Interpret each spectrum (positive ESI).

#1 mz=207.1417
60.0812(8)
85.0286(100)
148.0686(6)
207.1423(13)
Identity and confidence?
Candidate ion formulas, none certain: C10H23O2S+, score 0.43. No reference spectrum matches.

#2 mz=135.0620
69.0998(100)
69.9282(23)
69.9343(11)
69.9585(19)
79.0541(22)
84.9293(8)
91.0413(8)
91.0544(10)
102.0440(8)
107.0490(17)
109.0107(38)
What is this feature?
No confident formula. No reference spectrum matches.

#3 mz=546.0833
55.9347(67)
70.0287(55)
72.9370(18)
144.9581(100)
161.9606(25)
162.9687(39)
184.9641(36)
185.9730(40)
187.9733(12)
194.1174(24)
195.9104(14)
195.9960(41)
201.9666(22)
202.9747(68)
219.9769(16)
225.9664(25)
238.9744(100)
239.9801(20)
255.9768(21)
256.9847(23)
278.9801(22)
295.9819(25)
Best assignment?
Reads as inorganic or metal-containing ion. Estimated probability 0.80.

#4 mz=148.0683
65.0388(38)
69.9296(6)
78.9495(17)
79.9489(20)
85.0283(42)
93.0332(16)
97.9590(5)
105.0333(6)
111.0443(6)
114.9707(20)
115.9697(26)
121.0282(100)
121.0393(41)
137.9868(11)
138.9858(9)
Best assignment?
No confident formula. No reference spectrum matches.

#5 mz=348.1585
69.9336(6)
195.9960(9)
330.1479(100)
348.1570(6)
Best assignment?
Mass differences fit H2O to 330.1479. Candidate ion formulas, none certain: C14H26N3O5S+, score 0.64. If right, neutral C14H25N3O5S, [M+H]+. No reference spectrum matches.

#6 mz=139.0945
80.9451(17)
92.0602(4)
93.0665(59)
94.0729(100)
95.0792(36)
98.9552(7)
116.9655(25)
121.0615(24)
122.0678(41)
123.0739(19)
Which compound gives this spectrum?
Mass differences fit NH3 to 122.0678, CH3NO to 94.0729. No confident formula. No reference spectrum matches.

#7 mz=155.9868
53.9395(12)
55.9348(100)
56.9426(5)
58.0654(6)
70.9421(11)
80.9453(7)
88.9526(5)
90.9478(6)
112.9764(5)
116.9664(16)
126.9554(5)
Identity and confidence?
Reads as inorganic or metal-containing ion. Estimated probability 0.80.

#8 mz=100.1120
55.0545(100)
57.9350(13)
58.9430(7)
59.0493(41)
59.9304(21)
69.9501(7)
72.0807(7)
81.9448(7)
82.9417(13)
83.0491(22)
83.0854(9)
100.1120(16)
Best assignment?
Ion formula C6H14N+; adduct and structure open.

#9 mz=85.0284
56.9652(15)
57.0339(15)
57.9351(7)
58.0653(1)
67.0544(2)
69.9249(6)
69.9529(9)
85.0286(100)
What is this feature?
Ion formula C4H5O2+; adduct and structure open.

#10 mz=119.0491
65.0388(7) = C5H5+ loss of C3H2O
78.9500(32)
91.0545(100) = C7H7+ loss of CO
96.9603(9)
101.1156(6)
114.9712(27)
119.0494(19) = C8H7O+ (precursor)
Best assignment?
Ion formula probably C8H7O+. The call may need more than this one scan. Estimated probability 0.84.
Ranked candidates: Phenylacetic acid, O=C(O)Cc1ccccc1 as [M+H-H2O]+ 0.20; Benzofuran, c1ccc2occc2c1 as [M+H]+ 0.05; something else 0.75

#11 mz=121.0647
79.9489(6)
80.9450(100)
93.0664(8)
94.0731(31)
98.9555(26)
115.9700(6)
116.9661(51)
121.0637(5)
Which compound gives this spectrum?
Ion formula probably C8H9O+. The call may need more than this one scan. Some main peaks are unassigned, so the spectrum may be mixed.

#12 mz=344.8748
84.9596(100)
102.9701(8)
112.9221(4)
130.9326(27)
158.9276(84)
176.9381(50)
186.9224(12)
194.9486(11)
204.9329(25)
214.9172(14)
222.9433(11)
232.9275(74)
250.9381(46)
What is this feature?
Reads as inorganic or metal-containing ion. Estimated probability 0.80.

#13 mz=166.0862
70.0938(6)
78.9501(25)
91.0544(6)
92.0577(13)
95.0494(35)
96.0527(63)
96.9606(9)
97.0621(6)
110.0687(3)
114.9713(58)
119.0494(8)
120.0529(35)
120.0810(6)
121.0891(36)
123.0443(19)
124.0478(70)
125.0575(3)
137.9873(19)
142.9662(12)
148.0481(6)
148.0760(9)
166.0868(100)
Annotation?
Ion formula C9H12NO2+; adduct and structure open. Some main peaks are unassigned, so the spectrum may be mixed.

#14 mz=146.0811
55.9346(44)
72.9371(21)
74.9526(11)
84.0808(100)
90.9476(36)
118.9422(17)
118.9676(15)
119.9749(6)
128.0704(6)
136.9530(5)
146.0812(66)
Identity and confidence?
Ion formula probably C6H12NO3+.

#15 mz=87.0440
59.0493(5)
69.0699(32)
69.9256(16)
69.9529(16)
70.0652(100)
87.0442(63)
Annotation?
Fragments with one fitting formula: 59.0493 C3H7O+. No confident formula. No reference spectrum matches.

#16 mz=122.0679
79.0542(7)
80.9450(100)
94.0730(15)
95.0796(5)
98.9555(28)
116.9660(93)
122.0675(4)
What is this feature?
Mass differences fit CO to 94.0730. No confident formula. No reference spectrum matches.

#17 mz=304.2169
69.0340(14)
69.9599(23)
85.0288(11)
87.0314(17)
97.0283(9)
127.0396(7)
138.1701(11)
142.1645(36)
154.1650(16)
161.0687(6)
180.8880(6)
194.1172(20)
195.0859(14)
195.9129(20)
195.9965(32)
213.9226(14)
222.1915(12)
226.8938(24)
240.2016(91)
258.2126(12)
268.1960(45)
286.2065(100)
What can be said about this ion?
Mass differences fit H2O to 286.2065, 2 H2O to 268.1960, CH2O2 + H2O to 240.2016, C6H10O5 to 142.1645. Fragments with one fitting formula: 97.0283 C5H5O2+, 85.0288 C4H5O2+, 69.0340 C4H5O+. No confident formula. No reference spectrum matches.

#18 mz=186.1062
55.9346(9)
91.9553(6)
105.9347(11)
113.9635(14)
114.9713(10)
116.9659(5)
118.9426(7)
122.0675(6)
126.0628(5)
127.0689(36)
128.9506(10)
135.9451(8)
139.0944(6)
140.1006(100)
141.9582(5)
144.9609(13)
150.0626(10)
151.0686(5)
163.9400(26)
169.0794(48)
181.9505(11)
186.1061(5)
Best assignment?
Mass differences fit NH3 to 169.0794, CH2O2 to 140.1006. No confident formula. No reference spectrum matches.

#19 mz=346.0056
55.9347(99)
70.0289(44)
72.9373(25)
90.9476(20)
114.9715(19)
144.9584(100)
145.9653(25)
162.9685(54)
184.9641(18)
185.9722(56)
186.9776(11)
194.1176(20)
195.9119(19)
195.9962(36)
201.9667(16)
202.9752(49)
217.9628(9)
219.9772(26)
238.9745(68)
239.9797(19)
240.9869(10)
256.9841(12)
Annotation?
Reads as inorganic or metal-containing ion. Estimated probability 0.80.

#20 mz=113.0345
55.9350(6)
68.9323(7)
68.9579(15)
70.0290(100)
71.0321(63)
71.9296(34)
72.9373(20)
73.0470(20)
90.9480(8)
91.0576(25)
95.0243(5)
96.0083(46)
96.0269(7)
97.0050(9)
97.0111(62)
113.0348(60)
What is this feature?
[M+H]+ of C4H4N2O2; best candidate, uncertain: Uracil, O=c1cc[nH]c(=O)[nH]1. Some main peaks are unassigned, so the spectrum may be mixed.

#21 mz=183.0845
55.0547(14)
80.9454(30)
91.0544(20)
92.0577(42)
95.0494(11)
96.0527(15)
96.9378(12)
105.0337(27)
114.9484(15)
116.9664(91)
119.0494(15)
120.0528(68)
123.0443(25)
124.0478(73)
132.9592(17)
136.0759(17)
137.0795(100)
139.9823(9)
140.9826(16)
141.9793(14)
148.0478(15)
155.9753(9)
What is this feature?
Mass differences fit H2O + NH3 to 148.0478, CH2O2 to 137.0795. Fragments with one fitting formula: 95.0494 C6H7O+, 91.0544 C7H7+, 55.0547 C4H7+. No confident formula. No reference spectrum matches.

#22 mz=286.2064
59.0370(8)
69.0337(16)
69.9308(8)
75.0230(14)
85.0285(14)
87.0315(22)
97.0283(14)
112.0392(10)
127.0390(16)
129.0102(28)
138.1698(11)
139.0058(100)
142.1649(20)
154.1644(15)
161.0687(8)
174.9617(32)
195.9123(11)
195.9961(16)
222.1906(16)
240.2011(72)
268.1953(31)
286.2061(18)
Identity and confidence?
Mass differences fit H2O to 268.1953, CH2O2 to 240.2011, CH2O2 + H2O to 222.1906, C5H8O4 to 154.1644. Fragments with one fitting formula: 85.0285 C4H5O2+, 69.0337 C4H5O+. No confident formula. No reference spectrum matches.
